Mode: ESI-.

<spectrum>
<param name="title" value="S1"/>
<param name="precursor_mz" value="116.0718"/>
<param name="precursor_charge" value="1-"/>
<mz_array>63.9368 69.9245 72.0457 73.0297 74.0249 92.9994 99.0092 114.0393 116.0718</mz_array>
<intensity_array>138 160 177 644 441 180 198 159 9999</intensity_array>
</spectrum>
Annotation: Ion formula C5H10NO2-; adduct and structure open. Class: Carboxylic acids and derivatives. A better scan would help confirm this. Eluted at 4.0 min. Collision energy 40.
Peak assignments: 72.0457 = C3H6NO- (C2H4O lost); 73.0297 = C3H5O2- (C2H5N lost); 74.0249 = C2H4NO2- (C3H6 lost); 116.0718 = C5H10NO2- precursor

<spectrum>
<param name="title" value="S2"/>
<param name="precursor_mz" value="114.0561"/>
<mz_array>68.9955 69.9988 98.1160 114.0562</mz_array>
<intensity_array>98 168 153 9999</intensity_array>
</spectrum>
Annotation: Best ion formula, uncertain: C5H8NO2-. A better scan would help confirm this. Eluted at 4.1 min. Collision energy 40.

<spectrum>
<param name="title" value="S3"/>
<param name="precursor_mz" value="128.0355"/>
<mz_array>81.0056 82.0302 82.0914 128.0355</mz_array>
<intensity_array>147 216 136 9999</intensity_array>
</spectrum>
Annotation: Best ion formula, uncertain: C5H6NO3-. Eluted at 4.2 min. Collision energy 40.

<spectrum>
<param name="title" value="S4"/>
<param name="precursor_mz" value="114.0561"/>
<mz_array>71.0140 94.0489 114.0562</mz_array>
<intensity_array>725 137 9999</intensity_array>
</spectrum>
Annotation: Best ion formula, uncertain: C5H8NO2-. A better scan would help confirm this. Eluted at 4.5 min. Collision energy 40.
Peak assignments: 71.0140 = C3H3O2- (C2H5N lost); 114.0562 = C5H8NO2- precursor

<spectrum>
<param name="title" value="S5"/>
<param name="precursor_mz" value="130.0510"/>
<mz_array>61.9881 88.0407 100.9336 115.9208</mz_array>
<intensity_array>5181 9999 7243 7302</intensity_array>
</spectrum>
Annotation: Best ion formula, uncertain: C5H8NO3-. Class: Carboxylic acids and derivatives. The spectrum may be mixed. Eluted at 4.5 min. Collision energy 40.
Peak assignments: 88.0407 = C3H6NO2- (C2H2O lost)

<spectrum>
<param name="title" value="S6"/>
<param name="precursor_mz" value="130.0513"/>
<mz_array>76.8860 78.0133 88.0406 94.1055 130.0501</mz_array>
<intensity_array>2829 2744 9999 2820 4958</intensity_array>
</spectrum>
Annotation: Ion formula C5H8NO3-; adduct and structure open. Class: Carboxylic acids and derivatives. A better scan would help confirm this. The spectrum may be mixed. Eluted at 5.3 min. Collision energy 40.
Peak assignments: 88.0406 = C3H6NO2- (C2H2O lost); 130.0501 = C5H8NO3- precursor

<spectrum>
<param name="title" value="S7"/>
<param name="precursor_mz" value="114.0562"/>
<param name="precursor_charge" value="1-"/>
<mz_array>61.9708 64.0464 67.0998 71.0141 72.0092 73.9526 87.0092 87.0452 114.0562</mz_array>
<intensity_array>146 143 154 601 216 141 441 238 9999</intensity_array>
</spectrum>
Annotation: Best ion formula, uncertain: C5H8NO2-. Eluted at 5.4 min. Collision energy 40.
Peak assignments: 71.0141 = C3H3O2- (C2H5N lost); 72.0092 = C2H2NO2- (C3H6 lost); 87.0452 = C4H7O2- (HCN lost); 114.0562 = C5H8NO2- precursor
Candidates for C5H9NO2 [M-H]-, with the chance of each: 4-methylazetidine-2-carboxylic acid, CC1CC(C(=O)O)N1: 0.12; Proline, O=C(O)C1CCCN1: 0.07; 2-oxopentanamide, CCCC(=O)C(N)=O: 0.03; 1-hydroxyiminopentan-2-one, CCCC(=O)C=NO: 0.03; 1-hydroxyimino-3-methylbutan-2-one, CC(C)C(=O)C=NO: 0.03; other: 0.72

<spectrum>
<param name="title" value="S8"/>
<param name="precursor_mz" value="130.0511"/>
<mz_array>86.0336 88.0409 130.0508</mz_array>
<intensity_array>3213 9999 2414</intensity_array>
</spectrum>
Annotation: Ion formula C5H8NO3-; adduct and structure open. A better scan would help confirm this. The spectrum may be mixed. Eluted at 5.7 min. Collision energy 40.
Peak assignments: 88.0409 = C3H6NO2- (C2H2O lost); 130.0508 = C5H8NO3- precursor

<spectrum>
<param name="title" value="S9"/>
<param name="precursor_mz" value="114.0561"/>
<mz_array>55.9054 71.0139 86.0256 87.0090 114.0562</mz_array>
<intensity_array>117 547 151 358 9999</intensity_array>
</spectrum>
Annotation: Best ion formula, uncertain: C5H8NO2-. Eluted at 5.8 min. Collision energy 40.
Peak assignments: 71.0139 = C3H3O2- (C2H5N lost); 86.0256 = C3H4NO2- (C2H4 lost); 114.0562 = C5H8NO2- precursor

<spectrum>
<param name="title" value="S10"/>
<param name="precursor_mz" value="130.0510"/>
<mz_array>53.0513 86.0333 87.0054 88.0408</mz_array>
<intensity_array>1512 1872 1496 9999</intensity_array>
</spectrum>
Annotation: Best ion formula, uncertain: C5H8NO3-. The spectrum may be mixed. Eluted at 5.9 min. Collision energy 40.
Peak assignments: 88.0408 = C3H6NO2- (C2H2O lost)

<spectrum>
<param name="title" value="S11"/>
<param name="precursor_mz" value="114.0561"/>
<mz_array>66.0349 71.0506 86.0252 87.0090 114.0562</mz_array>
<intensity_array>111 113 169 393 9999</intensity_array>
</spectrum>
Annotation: Ion formula C5H8NO2-; adduct and structure open. Eluted at 6.2 min. Collision energy 40.
Peak assignments: 66.0349 = C4H4N- (CH4O2 lost); 71.0506 = C4H7O- (HNCO lost); 86.0252 = C3H4NO2- (C2H4 lost); 114.0562 = C5H8NO2- precursor

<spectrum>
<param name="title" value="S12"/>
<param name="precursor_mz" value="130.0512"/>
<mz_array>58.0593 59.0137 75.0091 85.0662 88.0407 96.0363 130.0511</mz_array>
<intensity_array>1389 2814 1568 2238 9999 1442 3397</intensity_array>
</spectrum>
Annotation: Best ion formula, uncertain: C5H8NO3-. The spectrum may be mixed. Eluted at 6.2 min. Collision energy 40.
Peak assignments: 59.0137 = C2H3O2- (C3H5NO lost); 75.0091 = C2H3O3- (C3H5N lost); 88.0407 = C3H6NO2- (C2H2O lost); 130.0511 = C5H8NO3- precursor

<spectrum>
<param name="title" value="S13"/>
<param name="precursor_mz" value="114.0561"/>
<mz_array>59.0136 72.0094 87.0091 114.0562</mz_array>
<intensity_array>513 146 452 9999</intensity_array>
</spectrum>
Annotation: Best ion formula, uncertain: C5H8NO2-. Eluted at 6.4 min. Collision energy 40.
Peak assignments: 59.0136 = C2H3O2- (C3H5N lost); 72.0094 = C2H2NO2- (C3H6 lost); 114.0562 = C5H8NO2- precursor

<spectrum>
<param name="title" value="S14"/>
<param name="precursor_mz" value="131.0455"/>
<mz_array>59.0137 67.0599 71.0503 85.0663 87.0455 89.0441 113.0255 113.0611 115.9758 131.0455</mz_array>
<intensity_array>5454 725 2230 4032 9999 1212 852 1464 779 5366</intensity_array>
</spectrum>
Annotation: Fragments with one fitting formula: 87.0455 C4H7O2-, 59.0137 C2H3O2-. No confident formula. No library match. The spectrum may be mixed. Eluted at 6.9 min. Collision energy 40.

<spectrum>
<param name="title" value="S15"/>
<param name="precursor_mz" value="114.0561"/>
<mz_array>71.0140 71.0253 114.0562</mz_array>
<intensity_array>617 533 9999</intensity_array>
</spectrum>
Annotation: Best ion formula, uncertain: C5H8NO2-. Eluted at 6.9 min. Collision energy 40.
Peak assignments: 71.0140 = C3H3O2- (C2H5N lost); 114.0562 = C5H8NO2- precursor

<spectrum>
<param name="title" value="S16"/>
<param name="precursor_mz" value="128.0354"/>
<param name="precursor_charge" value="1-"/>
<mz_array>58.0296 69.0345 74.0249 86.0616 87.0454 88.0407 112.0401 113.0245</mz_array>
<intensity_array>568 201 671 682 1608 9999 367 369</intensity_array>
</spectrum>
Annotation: Best ion formula, uncertain: C5H6NO3-. Eluted at 7.0 min. Collision energy 40.
Peak assignments: 58.0296 = C2H4NO- (C3H2O2 lost); 74.0249 = C2H4NO2- (C3H2O lost)

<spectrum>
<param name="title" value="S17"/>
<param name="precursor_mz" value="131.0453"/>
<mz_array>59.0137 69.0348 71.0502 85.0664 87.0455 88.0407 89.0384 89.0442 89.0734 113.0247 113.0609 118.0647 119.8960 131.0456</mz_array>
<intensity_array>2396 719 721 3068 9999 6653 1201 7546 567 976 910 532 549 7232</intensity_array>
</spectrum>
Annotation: Neutral losses: HNCO to 88.0407. Fragments with one fitting formula: 88.0407 C3H6NO2-, 87.0455 C4H7O2-, 59.0137 C2H3O2-. No confident formula. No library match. The spectrum may be mixed. Eluted at 7.2 min. Collision energy 40.

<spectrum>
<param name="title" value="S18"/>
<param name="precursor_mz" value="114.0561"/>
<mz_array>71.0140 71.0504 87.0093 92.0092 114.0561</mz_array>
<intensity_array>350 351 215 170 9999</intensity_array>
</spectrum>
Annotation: Ion C5H8NO2-, likely [M-H]- of C5H9NO2; structure open. Eluted at 7.5 min. Collision energy 40.
Peak assignments: 71.0140 = C3H3O2- (C2H5N lost); 71.0504 = C4H7O- (HNCO lost); 114.0561 = C5H8NO2- precursor

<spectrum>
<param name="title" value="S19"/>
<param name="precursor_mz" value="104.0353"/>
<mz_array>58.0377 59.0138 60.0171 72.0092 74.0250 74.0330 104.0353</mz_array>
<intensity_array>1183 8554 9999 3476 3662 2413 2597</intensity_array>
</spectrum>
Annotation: Neutral losses: CH2O to 74.0250, CH4O to 72.0092, CH3NO to 59.0138. Fragments with one fitting formula: 74.0250 C2H4NO2-, 72.0092 C2H2NO2-, 59.0138 C2H3O2-. No confident formula. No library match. The spectrum may be mixed. Eluted at 7.7 min. Collision energy 40.

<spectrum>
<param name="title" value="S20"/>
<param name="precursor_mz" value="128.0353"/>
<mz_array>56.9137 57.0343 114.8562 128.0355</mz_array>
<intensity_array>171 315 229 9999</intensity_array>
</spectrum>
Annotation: Best ion formula, uncertain: C5H6NO3-. Eluted at 8.0 min. Collision energy 40.

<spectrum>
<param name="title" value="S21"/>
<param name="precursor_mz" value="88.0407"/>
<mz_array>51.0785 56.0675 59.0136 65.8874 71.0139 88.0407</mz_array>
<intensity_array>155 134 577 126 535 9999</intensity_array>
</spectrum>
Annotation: Neutral losses: NH3 to 71.0139. Fragments with one fitting formula: 71.0139 C3H3O2-, 59.0136 C2H3O2-. No confident formula. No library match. Eluted at 8.0 min. Collision energy 40.

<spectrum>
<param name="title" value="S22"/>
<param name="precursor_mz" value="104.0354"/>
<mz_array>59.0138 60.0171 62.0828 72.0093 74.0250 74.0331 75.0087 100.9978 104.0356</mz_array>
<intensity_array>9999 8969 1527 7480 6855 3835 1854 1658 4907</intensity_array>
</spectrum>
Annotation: Neutral losses: CH2O to 74.0250, CH4O to 72.0093, CH3NO to 59.0138. Fragments with one fitting formula: 75.0087 C2H3O3-, 74.0250 C2H4NO2-, 72.0093 C2H2NO2-, 59.0138 C2H3O2-. No confident formula. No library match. The spectrum may be mixed. Eluted at 8.1 min. Collision energy 40.

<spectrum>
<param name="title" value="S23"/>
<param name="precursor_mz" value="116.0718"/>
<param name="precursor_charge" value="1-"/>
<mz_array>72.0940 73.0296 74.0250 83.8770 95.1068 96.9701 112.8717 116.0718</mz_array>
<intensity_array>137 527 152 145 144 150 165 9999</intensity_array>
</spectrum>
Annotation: Ion formula C5H10NO2-; adduct and structure open. A better scan would help confirm this. Eluted at 8.2 min. Collision energy 40.

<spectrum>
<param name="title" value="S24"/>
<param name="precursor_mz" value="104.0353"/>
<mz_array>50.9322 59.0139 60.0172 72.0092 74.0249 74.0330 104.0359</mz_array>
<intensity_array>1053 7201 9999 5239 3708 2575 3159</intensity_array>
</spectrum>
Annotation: Ion formula C3H6NO3-; adduct and structure open. The spectrum may be mixed. Eluted at 8.3 min. Collision energy 40.
Peak assignments: 59.0139 = C2H3O2- (CH3NO lost); 72.0092 = C2H2NO2- (CH4O lost); 74.0249 = C2H4NO2- (CH2O lost); 104.0359 = C3H6NO3- precursor

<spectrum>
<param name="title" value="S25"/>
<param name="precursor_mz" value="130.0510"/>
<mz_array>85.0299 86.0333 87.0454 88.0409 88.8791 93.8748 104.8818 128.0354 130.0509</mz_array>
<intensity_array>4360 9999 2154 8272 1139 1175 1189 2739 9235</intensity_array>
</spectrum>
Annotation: Ion formula C5H8NO3-; adduct and structure open. The spectrum may be mixed. Eluted at 8.3 min. Collision energy 40.

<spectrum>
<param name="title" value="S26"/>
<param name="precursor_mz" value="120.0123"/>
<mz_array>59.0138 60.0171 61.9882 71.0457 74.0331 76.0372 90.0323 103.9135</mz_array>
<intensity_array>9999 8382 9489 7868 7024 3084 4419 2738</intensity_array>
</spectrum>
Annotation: Best ion formula, uncertain: C3H6NO2S-. The spectrum may be mixed. Eluted at 8.4 min. Collision energy 40.

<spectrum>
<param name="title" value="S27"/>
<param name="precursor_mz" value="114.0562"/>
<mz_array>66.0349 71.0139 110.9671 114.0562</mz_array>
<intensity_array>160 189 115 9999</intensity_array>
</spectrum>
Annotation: Best ion formula, uncertain: C5H8NO2-. Eluted at 8.4 min. Collision energy 40.
Peak assignments: 66.0349 = C4H4N- (CH4O2 lost); 71.0139 = C3H3O2- (C2H5N lost); 114.0562 = C5H8NO2- precursor

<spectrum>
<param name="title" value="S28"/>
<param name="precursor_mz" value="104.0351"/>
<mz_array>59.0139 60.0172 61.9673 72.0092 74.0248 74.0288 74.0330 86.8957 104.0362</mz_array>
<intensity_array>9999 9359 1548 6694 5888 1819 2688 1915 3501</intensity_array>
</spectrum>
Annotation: Neutral losses: CH2O to 74.0248, CH4O to 72.0092, CH3NO to 59.0139. Fragments with one fitting formula: 74.0248 C2H4NO2-, 72.0092 C2H2NO2-, 59.0139 C2H3O2-. No confident formula. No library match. The spectrum may be mixed. Eluted at 8.5 min. Collision energy 40.

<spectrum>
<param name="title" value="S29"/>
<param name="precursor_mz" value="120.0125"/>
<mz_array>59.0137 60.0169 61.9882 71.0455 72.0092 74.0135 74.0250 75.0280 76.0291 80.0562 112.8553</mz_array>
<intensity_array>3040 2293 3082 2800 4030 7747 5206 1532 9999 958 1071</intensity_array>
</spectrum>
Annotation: Ion formula C3H6NO2S-; adduct and structure open. The spectrum may be mixed. Eluted at 8.6 min. Collision energy 40.

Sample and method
Source: Mus musculus
Acquired on: Thermo Q Exactive Orbitrap
Dose: 100 mg/kg
Material: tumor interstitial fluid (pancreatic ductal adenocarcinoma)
Time: 2 hours after treatment
Treatment: arginase inhibitor CB-1158
Run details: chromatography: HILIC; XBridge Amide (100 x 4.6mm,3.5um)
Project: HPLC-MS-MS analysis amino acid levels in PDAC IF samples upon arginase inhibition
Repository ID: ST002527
